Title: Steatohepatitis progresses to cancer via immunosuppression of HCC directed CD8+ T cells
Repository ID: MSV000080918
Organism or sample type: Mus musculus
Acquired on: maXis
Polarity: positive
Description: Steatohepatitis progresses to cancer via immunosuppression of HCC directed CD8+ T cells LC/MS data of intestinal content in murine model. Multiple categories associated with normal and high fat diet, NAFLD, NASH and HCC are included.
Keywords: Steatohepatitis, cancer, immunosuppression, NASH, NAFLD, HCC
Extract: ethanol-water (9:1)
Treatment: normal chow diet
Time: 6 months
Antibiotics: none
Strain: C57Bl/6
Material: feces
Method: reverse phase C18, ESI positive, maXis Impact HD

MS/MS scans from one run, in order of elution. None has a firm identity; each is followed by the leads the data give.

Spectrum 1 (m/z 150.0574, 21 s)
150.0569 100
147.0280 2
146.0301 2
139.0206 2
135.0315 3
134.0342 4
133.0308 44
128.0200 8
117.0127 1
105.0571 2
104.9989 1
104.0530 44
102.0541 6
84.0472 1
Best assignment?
Likely Methionine, CSCCC(N)C(=O)O (C5H11NO2S, [M+H]+). Class: Carboxylic acids and derivatives. A better scan would help confirm this.
Ranked candidates for C5H11NO2S [M+H]+: 0.85 Methionine, CSCCC(N)C(=O)O; 0.15 not listed
Fragment ions: 150.0569: precursor; 133.0308: C5H9O2S+ (loss of NH3); 104.0530: C4H10NS+ (loss of CH2O2); 102.0541: C4H8NO2+ (loss of CH4S)

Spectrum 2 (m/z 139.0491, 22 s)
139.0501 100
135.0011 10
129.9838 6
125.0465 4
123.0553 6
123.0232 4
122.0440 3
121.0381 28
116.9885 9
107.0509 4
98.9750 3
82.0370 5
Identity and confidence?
Ion C6H7N2O2+, likely [M+H]+ of C6H6N2O2; structure open.

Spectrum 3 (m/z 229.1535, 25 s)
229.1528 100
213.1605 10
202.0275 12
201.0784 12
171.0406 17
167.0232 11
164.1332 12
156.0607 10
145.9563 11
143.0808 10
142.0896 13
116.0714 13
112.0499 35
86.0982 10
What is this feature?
Tentative composition C11H21N2O3+. A better scan would help confirm this.

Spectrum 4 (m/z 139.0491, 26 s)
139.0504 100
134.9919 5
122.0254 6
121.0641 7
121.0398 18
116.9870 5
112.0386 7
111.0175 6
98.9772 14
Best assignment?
Ion C6H7N2O2+, likely [M+H]+ of C6H6N2O2; structure open.

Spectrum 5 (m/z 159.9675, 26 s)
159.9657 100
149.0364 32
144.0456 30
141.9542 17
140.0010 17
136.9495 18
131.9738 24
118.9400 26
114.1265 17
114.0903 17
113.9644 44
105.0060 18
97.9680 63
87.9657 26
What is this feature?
Neutral losses: CO to 131.9738. No formula scored well. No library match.

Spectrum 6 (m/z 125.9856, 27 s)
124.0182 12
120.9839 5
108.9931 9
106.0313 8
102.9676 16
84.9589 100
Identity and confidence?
Likely calcium adduct ion: CaC3H4NO2+.

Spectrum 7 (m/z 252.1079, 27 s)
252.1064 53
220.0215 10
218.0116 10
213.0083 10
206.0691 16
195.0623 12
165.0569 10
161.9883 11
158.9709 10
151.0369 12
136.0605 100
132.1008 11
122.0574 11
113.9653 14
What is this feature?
Ion C10H14N5O3+, likely [M+H]+ of C10H13N5O3; structure open. A better scan would help confirm this.
Ranked candidates for C10H13N5O3 [M+H]+: 0.16 cordycepin, Nc1ncnc2c1ncn2C1OC(CO)CC1O; 0.04 5'-deoxyadenosine, CC1OC(n2cnc3c(N)ncnc32)C(O)C1O; 0.03 Deoxyadenosine, Nc1ncnc2c1ncn2C1CC(O)C(CO)O1; 0.77 not listed
Fragment ions: 252.1064: precursor; 136.0605: C5H6N5+

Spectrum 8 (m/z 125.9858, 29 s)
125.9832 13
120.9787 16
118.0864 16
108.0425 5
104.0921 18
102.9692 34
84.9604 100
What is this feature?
Likely calcium adduct ion: CaC3H4NO2+.

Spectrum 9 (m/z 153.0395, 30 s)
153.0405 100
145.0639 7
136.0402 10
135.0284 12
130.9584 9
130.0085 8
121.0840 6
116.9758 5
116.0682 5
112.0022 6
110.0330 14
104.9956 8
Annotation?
Ion C5H5N4O2+, likely [M+H]+ of C5H4N4O2; structure open.

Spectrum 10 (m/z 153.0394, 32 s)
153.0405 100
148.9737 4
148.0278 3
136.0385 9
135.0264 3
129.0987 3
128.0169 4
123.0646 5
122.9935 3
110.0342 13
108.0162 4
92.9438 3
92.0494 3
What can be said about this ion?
Tentative composition C5H5N4O2+.

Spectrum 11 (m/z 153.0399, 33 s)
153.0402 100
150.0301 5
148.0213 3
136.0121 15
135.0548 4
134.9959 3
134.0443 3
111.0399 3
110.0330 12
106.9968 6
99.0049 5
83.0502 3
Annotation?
Tentatively Oxypurinol, O=c1nc2[nH][nH]cc-2c(=O)[nH]1 (C5H4N4O2, [M+H]+).
Ranked candidates for C5H4N4O2 [M+H]+: 0.61 Oxypurinol, O=c1nc2[nH][nH]cc-2c(=O)[nH]1; 0.04 7-amino-6H-[1,3]oxazolo[4,5-d]pyrimidin-5-one, Nc1[nH]c(=O)nc2ncoc12; 0.35 not listed
Fragment ions: 153.0402: precursor; 110.0330: C4H4N3O+ (loss of HNCO)

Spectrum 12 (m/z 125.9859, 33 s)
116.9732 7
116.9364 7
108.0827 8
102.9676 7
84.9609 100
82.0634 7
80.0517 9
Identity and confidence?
Likely inorganic or metal-containing ion.

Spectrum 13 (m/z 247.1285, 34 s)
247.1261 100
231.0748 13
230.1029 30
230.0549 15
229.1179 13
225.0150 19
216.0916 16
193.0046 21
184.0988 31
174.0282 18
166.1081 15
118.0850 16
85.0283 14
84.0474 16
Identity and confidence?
Ion formula C10H19N2O5+; adduct and structure open. A better scan would help confirm this.

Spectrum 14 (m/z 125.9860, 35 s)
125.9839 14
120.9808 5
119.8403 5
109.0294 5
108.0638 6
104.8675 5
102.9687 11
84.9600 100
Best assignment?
Likely calcium adduct ion: CaC3H4NO2+.

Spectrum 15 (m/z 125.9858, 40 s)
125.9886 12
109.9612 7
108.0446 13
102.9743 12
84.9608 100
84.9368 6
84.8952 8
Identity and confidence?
Likely calcium adduct ion: CaC3H4NO2+.

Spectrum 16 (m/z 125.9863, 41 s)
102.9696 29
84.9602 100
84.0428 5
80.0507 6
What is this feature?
Likely inorganic or metal-containing ion.

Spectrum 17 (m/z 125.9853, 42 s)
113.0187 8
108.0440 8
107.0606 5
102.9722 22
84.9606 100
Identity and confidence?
Likely calcium adduct ion: CaC3H4NO2+.

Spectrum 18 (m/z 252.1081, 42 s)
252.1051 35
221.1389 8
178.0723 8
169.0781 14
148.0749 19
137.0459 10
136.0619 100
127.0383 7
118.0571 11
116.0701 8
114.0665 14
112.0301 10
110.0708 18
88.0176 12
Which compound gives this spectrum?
Tentative composition C10H14N5O3+.
Ranked candidates for C10H13N5O3 [M+H]+: 0.26 cordycepin, Nc1ncnc2c1ncn2C1OC(CO)CC1O; 0.74 not listed
Fragment ions: 252.1051: precursor; 178.0723: C7H8N5O+ (loss of C3H6O2); 137.0459: C5H5N4O+; 136.0619: C5H6N5+; 127.0383: C6H7O3+; 116.0701: C5H10NO2+; 114.0665: C4H8N3O+; 110.0708: C5H8N3+

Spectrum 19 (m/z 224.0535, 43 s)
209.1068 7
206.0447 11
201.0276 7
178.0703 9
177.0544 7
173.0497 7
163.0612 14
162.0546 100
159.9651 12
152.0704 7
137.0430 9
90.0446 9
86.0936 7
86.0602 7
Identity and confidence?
Tentative composition C10H10NO5+. A better scan would help confirm this.
Fragment ions: 206.0447: C10H8NO4+ (loss of H2O); 162.0546: C9H8NO2+ (loss of CH2O3); 152.0704: C8H10NO2+ (loss of C2O3)

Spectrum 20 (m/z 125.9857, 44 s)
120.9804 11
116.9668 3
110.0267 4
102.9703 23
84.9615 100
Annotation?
Likely calcium adduct ion: CaC3H4NO2+.

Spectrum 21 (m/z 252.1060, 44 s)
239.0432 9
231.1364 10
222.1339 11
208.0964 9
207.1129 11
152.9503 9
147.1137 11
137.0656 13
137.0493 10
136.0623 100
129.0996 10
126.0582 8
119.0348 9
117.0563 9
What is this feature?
Ion C10H14N5O3+, likely [M+H]+ of C10H13N5O3; structure open.
Ranked candidates for C10H13N5O3 [M+H]+: 0.10 cordycepin, Nc1ncnc2c1ncn2C1OC(CO)CC1O; 0.03 5'-deoxyadenosine, CC1OC(n2cnc3c(N)ncnc32)C(O)C1O; 0.87 not listed
Fragment ions: 119.0348: C5H3N4+

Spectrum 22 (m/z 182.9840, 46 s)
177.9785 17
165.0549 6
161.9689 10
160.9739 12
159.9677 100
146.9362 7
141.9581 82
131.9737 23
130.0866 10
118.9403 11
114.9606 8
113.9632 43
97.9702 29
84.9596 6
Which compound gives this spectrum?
Likely inorganic or metal-containing ion.

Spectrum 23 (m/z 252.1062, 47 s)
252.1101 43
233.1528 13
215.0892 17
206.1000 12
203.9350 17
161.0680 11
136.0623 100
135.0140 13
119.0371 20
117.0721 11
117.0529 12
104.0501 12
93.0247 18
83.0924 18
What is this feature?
Ion C10H14N5O3+, likely [M+H]+ of C10H13N5O3; structure open. A better scan would help confirm this.
Ranked candidates for C10H13N5O3 [M+H]+: 0.06 cordycepin, Nc1ncnc2c1ncn2C1OC(CO)CC1O; 0.04 Oxetanocin A, Nc1ncnc2c1ncn2C1OC(CO)C1CO; 0.90 not listed
Fragment ions: 252.1101: precursor; 117.0529: C5H9O3+; 104.0501: C7H6N+

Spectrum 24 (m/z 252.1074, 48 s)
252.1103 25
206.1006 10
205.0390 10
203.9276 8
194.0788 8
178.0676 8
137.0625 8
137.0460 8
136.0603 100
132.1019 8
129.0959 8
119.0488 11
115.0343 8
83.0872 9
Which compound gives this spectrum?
Ion C10H14N5O3+, likely [M+H]+ of C10H13N5O3; structure open.
Ranked candidates for C10H13N5O3 [M+H]+: 0.26 cordycepin, Nc1ncnc2c1ncn2C1OC(CO)CC1O; 0.03 Oxetanocin A, Nc1ncnc2c1ncn2C1OC(CO)C1CO; 0.71 not listed
Fragment ions: 252.1103: precursor; 206.1006: C9H12N5O+ (loss of CH2O2); 137.0460: C5H5N4O+; 136.0603: C5H6N5+

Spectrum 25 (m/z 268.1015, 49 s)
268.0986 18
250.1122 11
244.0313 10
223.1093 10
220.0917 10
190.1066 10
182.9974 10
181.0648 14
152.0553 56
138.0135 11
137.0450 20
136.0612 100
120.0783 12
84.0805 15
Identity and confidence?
Ion formula C10H14N5O4+; adduct and structure open. A better scan would help confirm this.
Ranked candidates for C10H13N5O4 [M+H]+: 0.21 2'-Deoxyguanosine, N=c1nc(O)c2ncn(C3CC(O)C(CO)O3)c2[nH]1; 0.11 Nc1nc(=O)c2ncn(C3OC(CO)CC3O)c2[nH]1; 0.08 Oxetanocin G, N=c1nc(O)c2ncn(C3OC(CO)C3CO)c2[nH]1; 0.05 Nc1nc(=O)[nH]c2c1ncn2C1CC(O)C(CO)O1; 0.03 Nc1n[nH]c(=O)c2c1ncn2C1CC(O)C(CO)O1; 0.52 not listed
Fragment ions: 190.1066: C9H12N5+ (loss of CH2O4); 152.0553: C5H6N5O+; 137.0450: C5H5N4O+; 136.0612: C5H6N5+; 84.0805: C5H10N+

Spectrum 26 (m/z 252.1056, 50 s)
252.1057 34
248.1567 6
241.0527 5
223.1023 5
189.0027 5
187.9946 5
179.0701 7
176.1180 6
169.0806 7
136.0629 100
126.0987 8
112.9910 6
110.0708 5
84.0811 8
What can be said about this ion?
Ion formula C10H14N5O3+; adduct and structure open. A better scan would help confirm this.
Ranked candidates for C10H13N5O3 [M+H]+: 0.24 cordycepin, Nc1ncnc2c1ncn2C1OC(CO)CC1O; 0.05 5'-deoxyadenosine, CC1OC(n2cnc3c(N)ncnc32)C(O)C1O; 0.03 Oxetanocin A, Nc1ncnc2c1ncn2C1OC(CO)C1CO; 0.68 not listed
Fragment ions: 252.1057: precursor; 110.0708: C5H8N3+; 84.0811: C5H10N+

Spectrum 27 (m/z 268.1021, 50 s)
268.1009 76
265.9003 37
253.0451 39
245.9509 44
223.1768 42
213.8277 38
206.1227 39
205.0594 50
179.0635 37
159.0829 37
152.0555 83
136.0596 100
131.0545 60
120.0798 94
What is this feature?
Tentative composition C10H14N5O4+. A better scan would help confirm this.

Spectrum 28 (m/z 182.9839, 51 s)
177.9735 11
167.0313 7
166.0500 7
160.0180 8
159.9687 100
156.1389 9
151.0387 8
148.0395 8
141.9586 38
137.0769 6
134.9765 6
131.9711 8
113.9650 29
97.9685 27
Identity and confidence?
Likely inorganic or metal-containing ion.

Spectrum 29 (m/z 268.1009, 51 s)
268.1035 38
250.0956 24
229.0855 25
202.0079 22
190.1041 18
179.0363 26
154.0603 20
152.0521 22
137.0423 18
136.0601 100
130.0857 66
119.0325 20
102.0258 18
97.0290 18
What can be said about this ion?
Ion C10H14N5O4+, likely [M+H]+ of C10H13N5O4; structure open. A better scan would help confirm this.
Ranked candidates for C10H13N5O4 [M+H]+: 0.08 Adenosine, Nc1ncnc2c1ncn2C1OC(CO)C(O)C1O; 0.03 2-(hydroxymethyl)-5-(2-imino-1H-purin-9-yl)oxolane-3,4-diol, N=c1nc2c(c[nH]1)ncn2C1OC(CO)C(O)C1O; 0.03 2-(6-aminopurin-9-yl)oxane-3,4,5-triol, Nc1ncnc2c1ncn2C1OCC(O)C(O)C1O; 0.86 not listed
Fragment ions: 268.1035: precursor; 154.0603: C6H8N3O2+; 130.0857: C6H12NO2+; 119.0325: C4H7O4+; 97.0290: C5H5O2+
